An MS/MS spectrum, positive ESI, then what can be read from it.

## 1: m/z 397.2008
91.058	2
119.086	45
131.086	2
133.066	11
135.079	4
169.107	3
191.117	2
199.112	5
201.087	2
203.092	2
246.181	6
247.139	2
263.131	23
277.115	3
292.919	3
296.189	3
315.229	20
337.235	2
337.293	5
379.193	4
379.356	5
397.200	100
Ion formula probably C24H29O5+. A better scan would help confirm this. RT 2.7 min.

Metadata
Species: Homo sapiens
Clinical group: control (non-SIDS death)
Material: postmortem serum
Method: positive mode
Data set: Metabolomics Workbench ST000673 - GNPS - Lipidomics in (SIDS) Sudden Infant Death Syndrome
